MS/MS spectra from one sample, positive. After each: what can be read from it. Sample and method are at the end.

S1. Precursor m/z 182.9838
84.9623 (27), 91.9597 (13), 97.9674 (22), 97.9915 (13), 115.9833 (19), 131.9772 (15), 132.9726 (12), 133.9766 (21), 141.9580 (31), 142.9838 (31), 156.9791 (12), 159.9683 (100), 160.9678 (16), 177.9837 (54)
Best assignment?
Likely inorganic or metal-containing ion. This scan alone may not settle the call. Observed at 78 s.

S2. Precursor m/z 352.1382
115.0360 (4), 144.0776 (8), 147.0488 (6), 160.0775 (11), 173.0871 (6), 183.0602 (5), 185.0940 (11), 190.0853 (62, C11H12NO2+ (loss of C6H10O5)), 191.0919 (10, C8H15O5+ (loss of C9H7NO2)), 207.9959 (4), 240.9219 (4), 297.8871 (4), 328.0506 (4), 352.1396 (100, C17H22NO7+ (precursor))
Identity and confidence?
Likely formula C17H21NO7 ([M+H]+, ion C17H22NO7+). This scan alone may not settle the call. Observed at 87 s.
Possible structures for C17H21NO7 [M+H]+ (probability): Cn1c(=O)cc(COC2OC(CO)C(O)C(O)C2O)c2ccccc21 (in silico) (0.07); Cn1c(COC2OC(CO)C(O)C(O)C2O)cc(=O)c2ccccc21 (in silico) (0.06); not listed (0.87)

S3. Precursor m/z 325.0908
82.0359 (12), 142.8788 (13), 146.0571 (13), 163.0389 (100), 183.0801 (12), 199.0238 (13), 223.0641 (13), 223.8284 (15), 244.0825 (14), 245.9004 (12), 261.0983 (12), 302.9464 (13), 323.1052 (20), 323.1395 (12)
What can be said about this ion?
Ion formula probably C15H17O8+. This scan alone may not settle the call. Some main peaks are unassigned, so the spectrum may be mixed. Observed at 88 s.

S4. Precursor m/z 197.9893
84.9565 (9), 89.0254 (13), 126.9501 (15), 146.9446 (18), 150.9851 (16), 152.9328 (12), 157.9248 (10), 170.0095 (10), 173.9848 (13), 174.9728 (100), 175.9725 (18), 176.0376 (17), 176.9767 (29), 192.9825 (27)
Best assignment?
Likely inorganic or metal-containing ion. This scan alone may not settle the call. Observed at 31 s.

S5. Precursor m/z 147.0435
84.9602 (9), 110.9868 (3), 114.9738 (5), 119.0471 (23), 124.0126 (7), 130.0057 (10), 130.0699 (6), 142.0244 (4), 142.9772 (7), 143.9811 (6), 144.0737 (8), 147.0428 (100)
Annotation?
The ion is C9H7O2+. This scan alone may not settle the call. Observed at 84 s.

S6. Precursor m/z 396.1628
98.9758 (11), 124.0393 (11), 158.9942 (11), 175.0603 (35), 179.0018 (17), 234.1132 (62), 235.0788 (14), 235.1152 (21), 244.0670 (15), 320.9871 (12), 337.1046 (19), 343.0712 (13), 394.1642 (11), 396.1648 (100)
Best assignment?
The ion is C19H26NO8+. This scan alone may not settle the call. Observed at 82 s.

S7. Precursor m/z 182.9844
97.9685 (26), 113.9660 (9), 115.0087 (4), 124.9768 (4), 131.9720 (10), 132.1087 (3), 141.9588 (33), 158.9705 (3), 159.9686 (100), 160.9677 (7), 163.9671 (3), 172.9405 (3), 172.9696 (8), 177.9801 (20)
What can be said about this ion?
Likely inorganic or metal-containing ion. Observed at 46 s.

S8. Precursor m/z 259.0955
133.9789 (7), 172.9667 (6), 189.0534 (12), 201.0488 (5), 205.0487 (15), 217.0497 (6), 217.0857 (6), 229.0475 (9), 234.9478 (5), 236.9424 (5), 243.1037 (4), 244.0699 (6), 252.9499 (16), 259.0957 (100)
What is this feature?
Ion formula probably C15H15O4+. Observed at 54 s.

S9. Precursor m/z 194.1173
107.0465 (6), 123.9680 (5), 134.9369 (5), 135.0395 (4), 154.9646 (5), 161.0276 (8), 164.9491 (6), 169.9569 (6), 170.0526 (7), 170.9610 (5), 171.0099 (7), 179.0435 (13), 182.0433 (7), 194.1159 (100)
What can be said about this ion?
Ion formula probably C11H16NO2+. This scan alone may not settle the call. Observed at 61 s.

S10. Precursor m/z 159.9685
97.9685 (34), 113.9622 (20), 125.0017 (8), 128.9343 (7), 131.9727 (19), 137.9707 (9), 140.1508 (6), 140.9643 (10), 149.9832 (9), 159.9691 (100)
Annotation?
Losses from the precursor: CO to 131.9727, CH2O2 to 113.9622. Formula: undetermined. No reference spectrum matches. Observed at 27 s.

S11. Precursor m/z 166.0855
84.9592 (29), 85.9657 (6), 120.0795 (100, C8H10N+ phenylalanine immonium), 120.9800 (7), 121.0743 (7), 125.9877 (7), 131.0505 (5), 131.0721 (5), 133.9776 (5), 134.9777 (6), 143.9945 (27), 162.0092 (16), 163.9674 (5), 166.0867 (82, C9H12NO2+ (precursor))
What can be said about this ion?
Likely Phenylalanine, NC(Cc1ccccc1)C(=O)O (C9H11NO2, [M+H]+). This scan alone may not settle the call. Observed at 44 s.
Possible structures for C9H11NO2 [M+H]+ (probability): Phenylalanine, NC(Cc1ccccc1)C(=O)O (0.78); not listed (0.22)

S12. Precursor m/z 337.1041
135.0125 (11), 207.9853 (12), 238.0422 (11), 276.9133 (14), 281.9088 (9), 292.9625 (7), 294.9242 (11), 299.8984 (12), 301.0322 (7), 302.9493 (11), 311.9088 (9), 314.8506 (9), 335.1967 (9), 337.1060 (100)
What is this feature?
Ion formula probably C18H18NaO5+. This scan alone may not settle the call. Observed at 62 s.

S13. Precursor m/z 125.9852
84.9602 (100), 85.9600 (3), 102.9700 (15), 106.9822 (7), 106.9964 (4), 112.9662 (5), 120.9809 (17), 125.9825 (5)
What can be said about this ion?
Probably not a sample metabolite as such: calcium adduct ion, CaC3H4NO2+. Observed at 59 s.

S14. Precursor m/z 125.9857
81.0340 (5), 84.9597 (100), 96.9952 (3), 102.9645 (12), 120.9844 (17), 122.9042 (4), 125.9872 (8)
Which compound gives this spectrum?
Probably not a sample metabolite as such: calcium adduct ion, CaC3H4NO2+. Observed at 22 s.

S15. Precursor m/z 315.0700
105.0325 (100, C7H5O+), 106.0366 (12), 134.9464 (9), 147.0420 (9), 149.0594 (58), 150.0641 (16), 157.1178 (9), 234.9677 (9), 253.9098 (10), 269.0654 (17, C13H9N4O3+ (loss of CH2O2)), 280.0344 (9), 291.8956 (16), 291.9196 (8), 292.8676 (8)
What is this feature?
Likely formula C14H10N4O5 ([M+H]+, ion C14H11N4O5+). This scan alone may not settle the call. Observed at 69 s.

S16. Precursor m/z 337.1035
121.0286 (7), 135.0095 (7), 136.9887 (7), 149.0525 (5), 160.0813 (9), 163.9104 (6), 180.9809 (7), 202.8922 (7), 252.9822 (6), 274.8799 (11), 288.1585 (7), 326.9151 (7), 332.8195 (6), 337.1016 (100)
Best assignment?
Ion formula probably C18H18NaO5+. This ion alone may not settle the call. Observed at 28 s.

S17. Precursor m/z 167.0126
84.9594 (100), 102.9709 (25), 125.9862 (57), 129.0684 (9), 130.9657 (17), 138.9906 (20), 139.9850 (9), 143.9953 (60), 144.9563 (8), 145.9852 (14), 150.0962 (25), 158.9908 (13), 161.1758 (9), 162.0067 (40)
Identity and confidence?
Likely inorganic or metal-containing ion. Observed at 61 s.

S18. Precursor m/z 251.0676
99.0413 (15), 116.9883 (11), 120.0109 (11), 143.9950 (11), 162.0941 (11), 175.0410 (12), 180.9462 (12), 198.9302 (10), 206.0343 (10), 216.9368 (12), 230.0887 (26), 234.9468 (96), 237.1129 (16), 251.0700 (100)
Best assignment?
The ion is C14H12NaO3+. This ion alone may not settle the call. Some main peaks are unassigned, so the spectrum may be mixed. Observed at 45 s.

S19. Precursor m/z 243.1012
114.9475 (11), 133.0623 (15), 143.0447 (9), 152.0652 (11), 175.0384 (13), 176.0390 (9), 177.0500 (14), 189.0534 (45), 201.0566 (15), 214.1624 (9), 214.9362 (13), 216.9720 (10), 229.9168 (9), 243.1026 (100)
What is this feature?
The ion is C15H15O3+. Observed at 30 s.

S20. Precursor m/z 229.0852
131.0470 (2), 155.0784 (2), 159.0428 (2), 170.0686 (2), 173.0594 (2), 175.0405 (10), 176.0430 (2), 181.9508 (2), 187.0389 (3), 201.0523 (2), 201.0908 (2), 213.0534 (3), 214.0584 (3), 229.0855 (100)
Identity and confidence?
The ion is C14H13O3+. Observed at 58 s.

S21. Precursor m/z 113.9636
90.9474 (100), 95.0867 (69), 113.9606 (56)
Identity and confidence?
Likely inorganic or metal-containing ion. This scan alone may not settle the call. Observed at 89 s.

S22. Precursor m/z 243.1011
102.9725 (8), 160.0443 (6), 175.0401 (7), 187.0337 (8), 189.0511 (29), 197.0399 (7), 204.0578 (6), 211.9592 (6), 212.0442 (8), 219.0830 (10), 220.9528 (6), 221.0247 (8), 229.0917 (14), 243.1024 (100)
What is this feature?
The ion is C15H15O3+. This scan alone may not settle the call. Observed at 72 s.

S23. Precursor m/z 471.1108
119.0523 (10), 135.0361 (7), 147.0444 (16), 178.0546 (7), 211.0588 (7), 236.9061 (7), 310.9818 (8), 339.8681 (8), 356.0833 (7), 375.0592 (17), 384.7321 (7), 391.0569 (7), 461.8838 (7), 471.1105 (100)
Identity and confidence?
Ion formula probably C18H24NaO13+. This ion alone may not settle the call. Observed at 76 s.

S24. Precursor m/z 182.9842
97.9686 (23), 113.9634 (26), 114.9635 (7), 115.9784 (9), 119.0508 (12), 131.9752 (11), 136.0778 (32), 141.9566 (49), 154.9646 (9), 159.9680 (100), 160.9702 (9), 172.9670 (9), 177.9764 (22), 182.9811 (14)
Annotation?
Likely inorganic or metal-containing ion. Observed at 24 s.

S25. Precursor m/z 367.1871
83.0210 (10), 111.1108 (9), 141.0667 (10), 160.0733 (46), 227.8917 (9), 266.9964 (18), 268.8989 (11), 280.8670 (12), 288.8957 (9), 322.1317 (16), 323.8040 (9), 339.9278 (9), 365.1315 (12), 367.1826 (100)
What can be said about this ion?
The ion is C18H27N2O6+. This scan alone may not settle the call. Observed at 41 s.

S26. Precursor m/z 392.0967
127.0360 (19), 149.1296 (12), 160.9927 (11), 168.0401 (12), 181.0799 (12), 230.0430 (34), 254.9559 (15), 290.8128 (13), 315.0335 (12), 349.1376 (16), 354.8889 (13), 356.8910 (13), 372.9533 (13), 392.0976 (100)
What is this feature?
The ion is C16H19NNaO9+. This scan alone may not settle the call. Observed at 67 s.

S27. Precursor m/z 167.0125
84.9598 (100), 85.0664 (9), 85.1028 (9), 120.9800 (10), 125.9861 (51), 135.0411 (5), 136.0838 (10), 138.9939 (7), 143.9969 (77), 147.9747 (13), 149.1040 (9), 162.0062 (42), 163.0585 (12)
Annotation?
Likely inorganic or metal-containing ion. Observed at 86 s.

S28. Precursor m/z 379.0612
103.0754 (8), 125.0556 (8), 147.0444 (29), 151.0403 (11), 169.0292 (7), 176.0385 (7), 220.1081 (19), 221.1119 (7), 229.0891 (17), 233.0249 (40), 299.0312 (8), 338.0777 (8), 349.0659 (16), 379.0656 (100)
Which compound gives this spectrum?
Ion formula probably C15H16NaO10+. This scan alone may not settle the call. Observed at 74 s.

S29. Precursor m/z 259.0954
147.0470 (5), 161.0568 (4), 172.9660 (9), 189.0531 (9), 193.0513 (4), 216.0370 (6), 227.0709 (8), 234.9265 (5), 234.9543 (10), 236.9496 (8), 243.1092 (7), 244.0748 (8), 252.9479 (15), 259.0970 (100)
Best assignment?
The ion is C15H15O4+. This scan alone may not settle the call. Observed at 86 s.

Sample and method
Species: Citrus sinensis
MS platform: maXis 4G
Preparation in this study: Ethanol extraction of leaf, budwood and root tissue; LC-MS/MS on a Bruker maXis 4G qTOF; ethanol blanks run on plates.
Extract: ethanol
Genotype: rootstock Sour Orange
Setting: orchard grove
Strain: Parson Brown scion
Disease rating: 3
Health: Sick
Material: Roots
Dataset: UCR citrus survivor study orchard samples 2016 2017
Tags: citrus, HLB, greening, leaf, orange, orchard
